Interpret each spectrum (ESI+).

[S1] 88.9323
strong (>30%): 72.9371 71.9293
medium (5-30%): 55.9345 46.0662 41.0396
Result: Likely inorganic or metal-containing ion.

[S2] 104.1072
strong (>30%): 104.1066 [precursor] 60.0811 [C3H10N+ (loss of C2H4O)] 45.0343 [C2H5O+ (loss of C3H9N)]
medium (5-30%): 77.0126 59.9311 59.0735 58.0659 [C3H8N+ (loss of C2H6O)] 55.9344 45.0572
weak (<5%): 62.9819
Result: Tentative composition C5H14NO+. This spectrum alone may not be enough to confirm it.

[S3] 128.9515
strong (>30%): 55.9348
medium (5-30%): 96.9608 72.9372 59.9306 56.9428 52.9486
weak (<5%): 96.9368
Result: Likely inorganic or metal-containing ion.

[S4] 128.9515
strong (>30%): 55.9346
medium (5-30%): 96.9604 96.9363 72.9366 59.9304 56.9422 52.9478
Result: Likely inorganic or metal-containing ion.

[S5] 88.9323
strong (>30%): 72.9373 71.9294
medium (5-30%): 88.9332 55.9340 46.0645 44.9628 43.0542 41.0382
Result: Likely inorganic or metal-containing ion.

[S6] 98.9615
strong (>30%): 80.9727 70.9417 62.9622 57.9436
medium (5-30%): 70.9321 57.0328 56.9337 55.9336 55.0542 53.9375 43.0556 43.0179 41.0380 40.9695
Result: Likely inorganic or metal-containing ion.

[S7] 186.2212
strong (>30%): 186.2204 [precursor] 130.1592 [C8H20N+ (loss of C4H8)] 57.0702 [C4H9+ (loss of C8H19N)]
medium (5-30%): 171.0731 109.9796 109.9624 74.0960 [C4H12N+ (loss of C8H16)] 41.0388 [C3H5+ (loss of C9H23N)]
weak (<5%): 168.1341 158.0944 141.0716 128.1404 96.9063 68.9353
Result: Tentative composition C12H28N+. This spectrum alone may not be enough to confirm it.

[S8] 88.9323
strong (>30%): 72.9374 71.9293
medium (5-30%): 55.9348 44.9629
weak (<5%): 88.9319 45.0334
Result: Likely inorganic or metal-containing ion.

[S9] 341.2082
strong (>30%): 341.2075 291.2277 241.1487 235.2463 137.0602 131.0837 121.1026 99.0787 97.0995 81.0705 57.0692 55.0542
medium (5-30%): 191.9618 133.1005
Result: Fragments with one fitting formula: 137.0602 C8H9O2+, 133.1005 C10H13+, 57.0692 C4H9+, 55.0542 C4H7+.

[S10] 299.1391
strong (>30%): 299.1378 [precursor]
medium (5-30%): 271.1442 [C16H19N2O2+ (loss of CO)] 257.1271 [C15H17N2O2+ (loss of C2H2O)] 240.1241 [C15H16N2O+•] 239.1185 [C15H15N2O+ (loss of C2H4O2)] 236.1046 226.1061 212.1316
weak (<5%): 235.9514 194.0945 185.1059 97.1009 [C7H13+] 95.0859 [C7H11+] 69.0341 [C4H5O+]
Result: Tentative composition C17H19N2O3+.

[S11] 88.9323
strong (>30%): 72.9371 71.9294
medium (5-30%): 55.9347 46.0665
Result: Likely inorganic or metal-containing ion.

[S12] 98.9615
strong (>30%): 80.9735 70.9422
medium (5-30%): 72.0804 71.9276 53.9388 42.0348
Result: Likely inorganic or metal-containing ion.

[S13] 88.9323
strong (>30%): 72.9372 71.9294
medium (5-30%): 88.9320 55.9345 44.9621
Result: Likely inorganic or metal-containing ion.

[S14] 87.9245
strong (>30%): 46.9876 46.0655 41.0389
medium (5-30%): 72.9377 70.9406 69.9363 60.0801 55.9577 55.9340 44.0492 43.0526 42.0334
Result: Unknown.

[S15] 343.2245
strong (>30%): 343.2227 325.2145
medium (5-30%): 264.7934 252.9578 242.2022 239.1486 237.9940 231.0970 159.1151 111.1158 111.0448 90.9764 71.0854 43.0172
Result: Ion C20H32NaO3+, likely [M+Na]+ of C20H32O3; structure open.

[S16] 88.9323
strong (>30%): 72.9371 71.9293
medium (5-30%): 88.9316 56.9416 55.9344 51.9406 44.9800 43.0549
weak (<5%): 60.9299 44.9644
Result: Likely inorganic or metal-containing ion.

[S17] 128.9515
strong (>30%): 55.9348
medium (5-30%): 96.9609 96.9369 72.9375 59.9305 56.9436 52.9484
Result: Likely inorganic or metal-containing ion.

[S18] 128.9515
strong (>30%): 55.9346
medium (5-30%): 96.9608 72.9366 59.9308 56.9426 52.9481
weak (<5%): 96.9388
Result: Likely inorganic or metal-containing ion.

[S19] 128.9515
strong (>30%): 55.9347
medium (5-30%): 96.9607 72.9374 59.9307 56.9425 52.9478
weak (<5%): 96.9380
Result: Likely inorganic or metal-containing ion.

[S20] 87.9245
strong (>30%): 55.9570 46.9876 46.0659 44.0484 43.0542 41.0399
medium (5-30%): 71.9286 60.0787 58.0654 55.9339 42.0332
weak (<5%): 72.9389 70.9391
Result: Not annotated.

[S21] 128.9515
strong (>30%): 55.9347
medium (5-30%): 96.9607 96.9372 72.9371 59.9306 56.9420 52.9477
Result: Likely inorganic or metal-containing ion.

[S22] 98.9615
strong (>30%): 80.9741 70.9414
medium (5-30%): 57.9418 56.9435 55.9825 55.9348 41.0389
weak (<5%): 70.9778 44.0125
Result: Likely inorganic or metal-containing ion.

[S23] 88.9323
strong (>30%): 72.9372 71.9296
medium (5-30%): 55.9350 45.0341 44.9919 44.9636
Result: Likely inorganic or metal-containing ion.

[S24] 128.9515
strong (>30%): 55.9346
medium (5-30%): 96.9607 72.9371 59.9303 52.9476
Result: Likely inorganic or metal-containing ion.

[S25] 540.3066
strong (>30%): 540.3047 [precursor] 481.2313 [C23H39NaO7P+ (loss of C3H9N)] 104.1069 [C5H14NO+]
medium (5-30%): 482.2347 146.9810 [C2H5NaO4P+] 86.0962 [C5H12N+]
Result: Ion C26H48NNaO7P+, likely [M+Na]+ of C26H48NO7P; structure open.

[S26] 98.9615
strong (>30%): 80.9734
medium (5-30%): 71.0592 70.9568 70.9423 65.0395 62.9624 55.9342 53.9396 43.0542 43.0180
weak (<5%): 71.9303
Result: Likely inorganic or metal-containing ion.

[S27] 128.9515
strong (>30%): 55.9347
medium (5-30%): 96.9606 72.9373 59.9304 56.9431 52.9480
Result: Likely inorganic or metal-containing ion.

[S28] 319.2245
strong (>30%): 319.2221 [precursor] 301.2130 [C18H30NaO2+ (loss of H2O)]
medium (5-30%): 273.2170 [C17H30NaO+ (loss of CH2O2)] 235.1647 230.1944 216.9998 215.1778 203.1427 174.9873 137.1301 123.1152 95.0849 [C7H11+] 93.0682 43.0544 [C3H7+]
Result: Tentative composition C18H32NaO3+.

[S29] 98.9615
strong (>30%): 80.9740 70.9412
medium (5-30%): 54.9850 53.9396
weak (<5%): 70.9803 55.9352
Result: Likely inorganic or metal-containing ion.

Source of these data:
Organism: Homo sapiens
Instrument: 6545 Q-TOF LC/MS
Study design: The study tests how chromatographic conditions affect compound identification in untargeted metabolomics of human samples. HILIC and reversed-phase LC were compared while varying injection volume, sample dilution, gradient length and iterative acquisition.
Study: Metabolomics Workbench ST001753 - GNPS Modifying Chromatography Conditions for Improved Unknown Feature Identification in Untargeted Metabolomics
